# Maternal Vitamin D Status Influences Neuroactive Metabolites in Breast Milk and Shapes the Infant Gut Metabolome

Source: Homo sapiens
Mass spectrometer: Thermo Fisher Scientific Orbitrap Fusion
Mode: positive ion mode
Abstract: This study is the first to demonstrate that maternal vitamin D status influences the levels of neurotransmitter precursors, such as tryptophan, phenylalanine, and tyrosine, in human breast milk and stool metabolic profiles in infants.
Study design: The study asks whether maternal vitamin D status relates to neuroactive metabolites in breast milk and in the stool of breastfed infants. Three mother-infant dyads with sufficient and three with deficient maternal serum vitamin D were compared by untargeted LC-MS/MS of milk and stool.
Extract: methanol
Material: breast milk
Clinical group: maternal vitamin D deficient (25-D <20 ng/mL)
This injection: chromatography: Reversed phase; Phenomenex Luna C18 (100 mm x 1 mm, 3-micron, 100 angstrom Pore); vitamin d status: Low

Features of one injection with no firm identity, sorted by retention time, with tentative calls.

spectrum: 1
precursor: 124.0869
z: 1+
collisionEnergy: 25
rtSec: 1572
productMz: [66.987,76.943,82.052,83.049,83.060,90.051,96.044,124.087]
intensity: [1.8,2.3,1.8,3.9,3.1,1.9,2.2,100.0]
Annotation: Tentative composition C6H10N3+.

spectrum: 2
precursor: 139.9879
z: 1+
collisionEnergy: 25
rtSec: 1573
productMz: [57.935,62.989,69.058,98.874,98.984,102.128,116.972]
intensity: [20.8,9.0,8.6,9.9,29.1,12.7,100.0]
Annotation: Likely inorganic or metal-containing ion. Confidence 0.80.

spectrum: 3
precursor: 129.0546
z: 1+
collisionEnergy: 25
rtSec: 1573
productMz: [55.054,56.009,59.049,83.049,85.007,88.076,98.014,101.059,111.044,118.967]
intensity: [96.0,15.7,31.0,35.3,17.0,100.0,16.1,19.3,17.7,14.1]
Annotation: Composition C6H9O3+; not identified further. Confidence 0.99.
Peaks:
  m/z 55.054 C4H7+ loss of C2H2O3
  m/z 59.049 C3H7O+ loss of C3H2O2
  m/z 83.049 C5H7O+ loss of CH2O2
  m/z 101.059 C5H9O2+ loss of CO
  m/z 111.044 C6H7O2+ loss of H2O
Structure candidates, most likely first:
  adipic acid, O=C(O)CCCCC(=O)O as [M+H-H2O]+ 30%
  Sotolon, CC1=C(O)C(=O)OC1C as [M+H]+ 7%
  none of these 63%

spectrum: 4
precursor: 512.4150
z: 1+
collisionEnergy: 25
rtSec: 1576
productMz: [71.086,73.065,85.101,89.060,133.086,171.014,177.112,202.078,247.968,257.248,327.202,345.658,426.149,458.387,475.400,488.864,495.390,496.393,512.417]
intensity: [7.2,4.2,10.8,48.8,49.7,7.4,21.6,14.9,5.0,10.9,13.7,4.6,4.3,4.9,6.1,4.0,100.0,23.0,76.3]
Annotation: Tentatively Dodecylheptaglycol, CCCCCCCCCCCCOCCOCCOCCOCCOCCOCCOCCO or a related isomer (C26H54O8, [M+NH4]+). Likely class: Organooxygen compounds. Confidence 0.52.
Peaks:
  m/z 71.086 C5H11+
  m/z 73.065 C4H9O+
  m/z 85.101 C6H13+
  m/z 89.060 C4H9O2+
  m/z 133.086 C6H13O3+
  m/z 171.014 C3H7O8+
  m/z 177.112 C8H17O4+
  m/z 257.248 C16H33O2+
  m/z 327.202 C14H31O8+ loss of C12H27N
  m/z 495.390 C26H55O8+ loss of NH3
  m/z 512.417 precursor
Structure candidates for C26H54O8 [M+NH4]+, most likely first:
  Dodecylheptaglycol, CCCCCCCCCCCCOCCOCCOCCOCCOCCOCCOCCO 39%
  none of these 61%

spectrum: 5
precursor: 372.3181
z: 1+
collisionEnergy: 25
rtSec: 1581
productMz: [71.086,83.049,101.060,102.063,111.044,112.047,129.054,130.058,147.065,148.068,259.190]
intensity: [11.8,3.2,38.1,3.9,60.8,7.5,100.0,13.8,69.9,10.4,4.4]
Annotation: By mass alone: 129.054 C6H9O3+, 111.044 C6H7O2+, 101.060 C5H9O2+, 71.086 C5H11+.

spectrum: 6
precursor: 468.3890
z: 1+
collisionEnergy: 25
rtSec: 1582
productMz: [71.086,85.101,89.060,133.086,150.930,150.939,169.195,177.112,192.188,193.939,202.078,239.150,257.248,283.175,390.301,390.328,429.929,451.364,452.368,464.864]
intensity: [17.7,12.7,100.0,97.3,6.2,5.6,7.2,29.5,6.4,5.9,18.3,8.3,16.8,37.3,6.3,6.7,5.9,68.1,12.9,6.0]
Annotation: Tentatively Hexaethylene glycol monododecyl ether, CCCCCCCCCCCCOCCOCCOCCOCCOCCOCCO or a related isomer (C24H50O7, [M+NH4]+). Likely class: Organooxygen compounds. Confidence 0.63.
Peaks:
  m/z 71.086 C5H11+
  m/z 85.101 C6H13+
  m/z 169.195 C12H25+
  m/z 239.150 C10H23O6+
  m/z 257.248 C16H33O2+
  m/z 283.175 C12H27O7+ loss of C12H27N
  m/z 451.364 C24H51O7+ loss of NH3
Structure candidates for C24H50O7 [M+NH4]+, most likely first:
  Hexaethylene glycol monododecyl ether, CCCCCCCCCCCCOCCOCCOCCOCCOCCOCCO 63%
  none of these 37%

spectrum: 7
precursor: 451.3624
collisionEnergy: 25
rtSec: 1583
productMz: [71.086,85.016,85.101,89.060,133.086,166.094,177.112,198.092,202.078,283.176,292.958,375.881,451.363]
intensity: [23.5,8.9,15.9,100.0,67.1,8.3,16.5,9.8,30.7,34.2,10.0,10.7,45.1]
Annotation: C24H51O7+; most likely C24H50O7 as [M+H]+. No structure assigned. Likely class: Organooxygen compounds. Confidence 0.90.
Peaks:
  m/z 71.086 C5H11+
  m/z 85.101 C6H13+
  m/z 283.176 C12H27O7+ loss of C12H24
  m/z 451.363 precursor
Structure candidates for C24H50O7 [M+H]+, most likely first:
  Hexaethylene glycol monododecyl ether, CCCCCCCCCCCCOCCOCCOCCOCCOCCOCCO 28%
  CCCCCCCCCCC(C)OCCOCCOCCOCCOCCOCCO (in silico) 6%
  none of these 66%

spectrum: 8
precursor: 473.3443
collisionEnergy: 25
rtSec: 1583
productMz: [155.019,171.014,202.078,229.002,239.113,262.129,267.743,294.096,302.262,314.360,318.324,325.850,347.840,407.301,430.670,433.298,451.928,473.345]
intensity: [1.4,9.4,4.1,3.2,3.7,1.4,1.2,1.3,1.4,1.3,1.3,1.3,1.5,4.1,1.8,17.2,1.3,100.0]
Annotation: Composition C24H50NaO7+; not identified further. Another ion of the same compound would help confirm this.

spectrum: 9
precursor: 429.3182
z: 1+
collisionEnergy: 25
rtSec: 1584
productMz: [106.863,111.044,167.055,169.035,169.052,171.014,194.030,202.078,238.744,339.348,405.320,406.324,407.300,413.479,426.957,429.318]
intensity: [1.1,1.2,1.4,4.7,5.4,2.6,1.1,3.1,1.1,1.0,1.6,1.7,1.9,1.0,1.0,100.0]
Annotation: Composition C22H46NaO6+; not identified further. Another ion of the same compound would help confirm this.

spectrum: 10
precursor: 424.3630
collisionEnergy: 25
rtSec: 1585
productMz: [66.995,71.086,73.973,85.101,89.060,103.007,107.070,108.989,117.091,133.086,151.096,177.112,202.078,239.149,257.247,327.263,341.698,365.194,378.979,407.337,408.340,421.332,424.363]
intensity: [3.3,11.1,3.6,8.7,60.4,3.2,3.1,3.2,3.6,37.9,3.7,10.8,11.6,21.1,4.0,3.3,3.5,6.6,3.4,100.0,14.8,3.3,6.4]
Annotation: [M+NH4]+ of C22H46O6; probably Laureth-5, CCCCCCCCCCCCOCCOCCOCCOCCOCCO or a near isomer. Confidence 0.72.
Peaks:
  m/z 71.086 C5H11+
  m/z 85.101 C6H13+
  m/z 239.149 C10H23O6+ loss of C12H27N
  m/z 407.337 C22H47O6+ loss of NH3
  m/z 424.363 precursor
Structure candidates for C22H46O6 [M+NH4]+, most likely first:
  Laureth-5, CCCCCCCCCCCCOCCOCCOCCOCCOCCO 72%
  none of these 28%

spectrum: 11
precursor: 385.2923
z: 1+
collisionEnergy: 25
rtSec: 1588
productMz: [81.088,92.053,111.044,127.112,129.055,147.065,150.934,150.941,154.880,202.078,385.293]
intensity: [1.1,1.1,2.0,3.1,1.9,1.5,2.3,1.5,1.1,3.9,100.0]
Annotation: Composition C20H42NaO5+; not identified further. Another ion of the same compound would help confirm this.

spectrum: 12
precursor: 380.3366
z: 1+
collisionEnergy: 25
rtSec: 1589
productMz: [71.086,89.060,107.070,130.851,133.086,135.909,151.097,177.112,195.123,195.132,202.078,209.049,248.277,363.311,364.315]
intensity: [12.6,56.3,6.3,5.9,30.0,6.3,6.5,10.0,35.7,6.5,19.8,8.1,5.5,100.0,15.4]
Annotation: [M+NH4]+ of C20H42O5; probably 3,6,9,12-Tetraoxatetracosan-1-ol, CCCCCCCCCCCCOCCOCCOCCOCCO or a near isomer. Likely class: Organooxygen compounds. Confidence 0.81.
Peaks:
  m/z 71.086 C5H11+
  m/z 107.070 C4H11O3+
  m/z 151.097 C6H15O4+
  m/z 195.123 C8H19O5+ loss of C12H27N
  m/z 363.311 C20H43O5+ loss of NH3
Structure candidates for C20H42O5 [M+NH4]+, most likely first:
  3,6,9,12-Tetraoxatetracosan-1-ol, CCCCCCCCCCCCOCCOCCOCCOCCO 81%
  none of these 19%

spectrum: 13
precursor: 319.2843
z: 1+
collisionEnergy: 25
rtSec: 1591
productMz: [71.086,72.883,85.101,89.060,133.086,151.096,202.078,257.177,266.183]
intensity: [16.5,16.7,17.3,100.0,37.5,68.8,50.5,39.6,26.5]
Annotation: Tentatively Triethylene Glycol Monododecyl Ether, CCCCCCCCCCCCOCCOCCOCCO or a related isomer (C18H38O4, [M+H]+). Likely class: Organooxygen compounds. Confidence 0.52.
Peaks:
  m/z 71.086 C5H11+
  m/z 85.101 C6H13+
  m/z 151.096 C6H15O4+ loss of C12H24
Structure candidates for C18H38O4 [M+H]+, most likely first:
  Triethylene Glycol Monododecyl Ether, CCCCCCCCCCCCOCCOCCOCCO 52%
  none of these 48%

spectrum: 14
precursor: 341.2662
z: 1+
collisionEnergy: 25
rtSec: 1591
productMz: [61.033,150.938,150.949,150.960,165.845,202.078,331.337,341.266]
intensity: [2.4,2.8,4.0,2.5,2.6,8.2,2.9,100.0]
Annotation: Composition C18H38NaO4+; not identified further. Another ion of the same compound would help confirm this.

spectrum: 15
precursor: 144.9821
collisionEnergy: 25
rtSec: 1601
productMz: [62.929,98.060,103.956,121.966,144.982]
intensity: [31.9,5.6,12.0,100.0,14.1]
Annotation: Likely inorganic or metal-containing ion. Confidence 0.80.
